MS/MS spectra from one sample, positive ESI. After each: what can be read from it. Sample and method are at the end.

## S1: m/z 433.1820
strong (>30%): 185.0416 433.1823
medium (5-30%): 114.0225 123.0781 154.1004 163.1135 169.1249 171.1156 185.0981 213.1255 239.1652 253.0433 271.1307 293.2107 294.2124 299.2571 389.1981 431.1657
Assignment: Ion formula probably C21H30NaO8+. It comes off at 4.2 min.

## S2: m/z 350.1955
strong (>30%): 213.1274 [C15H17O+]
medium (5-30%): 105.0332 [C7H5O+] 135.0807 [C9H11O+] 142.1090 148.0895 157.0678 170.1073 171.0827 171.1165 [C13H15+] 185.0939 185.1330 [C14H17+] 189.0399 193.1302 198.1044 214.1355 224.0954 231.1344 350.1982 [C19H28NO5+ precursor]
Assignment: Ion formula probably C19H28NO5+. It comes off at 4.3 min.
Chance of each structure for C19H24O5 [M+NH4]+: CC(=O)OCCc1c(C)cc2c(c1C)C(=O)C(C)(C)C2OC(C)=O: 0.15; CC(=O)OCCc1c(C)cc2c(c1C)C(OC(C)=O)C(C)(C)C2=O: 0.08; none of these: 0.77

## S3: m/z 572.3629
strong (>30%): 185.1660 [C10H21N2O+] 201.1236 [C9H17N2O3+] 202.1246 328.1841 [C10H26N5O7+]
medium (5-30%): 86.0995 145.0488 [C6H9O4+] 165.0874 [C5H13N2O4+] 213.0986 213.1557 229.1167 230.1206 254.1185 [C16H16NO2+] 285.0803 329.1874 345.0845 377.2495 481.6658 535.2242
Assignment: Ion formula probably C27H50N5O8+. It comes off at 4.4 min.
Chance of each structure for C27H49N5O8 [M+H]+: CCC(C)C(N)C(=O)NC(C(=O)NC(CC(=O)O)C(=O)NC(C(=O)NC(C(=O)O)C(C)CC)C(C)CC)C(C)C: 0.21; CC(C)CC(N)C(=O)NC(C(=O)NC(CC(=O)O)C(=O)NC(CC(C)C)C(=O)NC(CC(C)C)C(=O)O)C(C)C: 0.05; CCC(C)C(NC(=O)C(NC(=O)C(CC(=O)O)NC(=O)C(NC(=O)C(N)CC(C)C)C(C)C)C(C)CC)C(=O)O (in silico): 0.03; none of these: 0.71

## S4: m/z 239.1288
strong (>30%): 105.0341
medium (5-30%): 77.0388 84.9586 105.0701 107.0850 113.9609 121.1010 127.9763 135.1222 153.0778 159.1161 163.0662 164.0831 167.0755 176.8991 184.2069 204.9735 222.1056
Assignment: Ranked ion formulas (unconfirmed): C13H19O4+ 0.20. Small ions: 121.1010 C9H13+, 105.0701 C8H9+, 77.0388 C6H5+. It comes off at 4.7 min.

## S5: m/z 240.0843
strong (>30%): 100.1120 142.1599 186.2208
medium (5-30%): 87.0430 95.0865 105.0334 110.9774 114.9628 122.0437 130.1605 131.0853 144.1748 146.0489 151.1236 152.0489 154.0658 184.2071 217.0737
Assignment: Small ions: 100.1120 C6H14N+, 87.0430 C4H7O2+. It comes off at 4.8 min.

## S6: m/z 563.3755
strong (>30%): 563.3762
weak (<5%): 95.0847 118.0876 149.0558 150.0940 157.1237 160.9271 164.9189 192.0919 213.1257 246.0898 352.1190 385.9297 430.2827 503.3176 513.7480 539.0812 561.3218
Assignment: Small ions: 157.1237 C9H17O2+, 118.0876 C5H12NO2+. It comes off at 5.1 min.

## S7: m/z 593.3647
strong (>30%): 110.0721 [C5H8N3+] 166.0967 [C8H12N3O+] 239.1147 267.1089 [C11H15N4O4+] 327.2622 [C18H35N2O3+] 565.3720 [C28H49N6O6+] 575.3538 [C29H47N6O6+] 576.3533 593.3636 [C29H49N6O7+ precursor]
medium (5-30%): 184.2042 193.1100 195.0897 195.1276 221.1039 249.0997 [C11H13N4O3+] 309.2531 [C18H33N2O2+] 492.3142 547.3545
Assignment: Ion formula probably C29H49N6O7+. It comes off at 5.2 min.

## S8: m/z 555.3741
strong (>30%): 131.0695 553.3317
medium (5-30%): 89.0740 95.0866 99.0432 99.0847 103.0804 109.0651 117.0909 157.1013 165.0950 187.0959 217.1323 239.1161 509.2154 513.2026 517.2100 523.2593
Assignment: Small ions: 157.1013 C12H13+, 95.0866 C7H11+. It comes off at 5.2 min.

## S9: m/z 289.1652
strong (>30%): 109.1011 [C8H13+] 135.0804 [C9H11O+] 137.0962 [C9H13O+]
medium (5-30%): 79.0541 [C6H7+] 91.0570 95.0498 [C6H7O+] 95.0828 107.0869 [C8H11+] 108.0605 108.0915 117.0680 122.0504 138.0986 148.0861 163.0749 165.0874 169.1224 [C10H17O2+] 179.1143
Assignment: Ion formula probably C14H25O6+. The call may need more than this one scan. It comes off at 5.3 min.

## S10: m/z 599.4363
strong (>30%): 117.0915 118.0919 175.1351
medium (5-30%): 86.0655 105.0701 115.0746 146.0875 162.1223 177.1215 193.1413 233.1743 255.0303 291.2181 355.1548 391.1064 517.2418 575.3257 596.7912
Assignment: [M+H]+ of C30H62O11; probably PPG (10), CC(O)COC(C)COC(C)COC(C)COC(C)COC(C)COC(C)COC(C)COC(C)COC(C)CO or a near isomer. Much of the strong signal is not assigned to this ion. It comes off at 5.5 min.

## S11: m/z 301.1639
strong (>30%): 107.0858 [C8H11+] 135.0809 [C9H11O+] 163.0763 [C10H11O2+]
medium (5-30%): 108.0915 109.1015 [C8H13+] 117.0678 121.0704 123.1235 170.1062 172.1192 173.1004 175.1450 181.0403 187.0278 190.9526 191.1120 213.1546 256.1458
Assignment: C15H25O6+; most likely C15H24O6 as [M+H]+. No structure assigned. A better scan would help confirm this. It comes off at 5.7 min.

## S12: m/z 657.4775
strong (>30%): 117.0917 [C6H13O2+] 175.1323 [C9H19O3+] 233.1731
medium (5-30%): 98.0641 99.0794 [C6H11O+] 101.0976 116.0718 118.0973 146.0706 157.0838 176.1354 323.1472 [C17H23O6+] 353.0670 398.9857 414.8143 459.1069 578.2382 611.0821
Assignment: Likely PPG (11), CC(O)COC(C)COC(C)COC(C)COC(C)COC(C)COC(C)COC(C)COC(C)COC(C)COC(C)CO (C33H68O12, [M+H]+). Likely class: Organooxygen compounds. It comes off at 5.8 min.
Chance of each structure for C33H68O12 [M+H]+: PPG (11), CC(O)COC(C)COC(C)COC(C)COC(C)COC(C)COC(C)COC(C)COC(C)COC(C)COC(C)CO: 0.83; none of these: 0.17

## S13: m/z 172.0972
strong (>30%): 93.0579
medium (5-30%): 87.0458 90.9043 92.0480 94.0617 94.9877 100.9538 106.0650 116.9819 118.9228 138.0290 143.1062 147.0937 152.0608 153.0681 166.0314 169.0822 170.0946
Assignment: C8H14NO3+; most likely C8H13NO3 as [M+H]+. No structure assigned. Much of the strong signal is not assigned to this ion. It comes off at 6.1 min.

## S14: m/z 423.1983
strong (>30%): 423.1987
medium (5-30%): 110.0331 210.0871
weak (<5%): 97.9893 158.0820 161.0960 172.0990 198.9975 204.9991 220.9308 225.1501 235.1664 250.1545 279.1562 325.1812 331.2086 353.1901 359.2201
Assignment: No confident match or formula. It comes off at 6.2 min.

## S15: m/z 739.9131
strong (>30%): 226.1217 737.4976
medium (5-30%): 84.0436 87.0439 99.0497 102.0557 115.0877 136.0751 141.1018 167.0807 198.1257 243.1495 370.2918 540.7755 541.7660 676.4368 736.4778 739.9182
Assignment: Small ions: 115.0877 C5H11N2O+, 102.0557 C4H8NO2+, 87.0439 C4H7O2+. It comes off at 6.2 min.

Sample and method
Species: Bacillus subtilis with Zea mays
Instrument: maXis
Preparation in this study: Rhizosphere extracted with 80% methanol; maXis QTOF, C18 column, positive mode, 5 µL injection.
Treatment: Bacillus subtilis inoculation
Extract: 80% methanol
Method: C18 column, positive mode, maXis
Material: maize rhizosphere
Project: 2015 10 05 BacilliInteractions
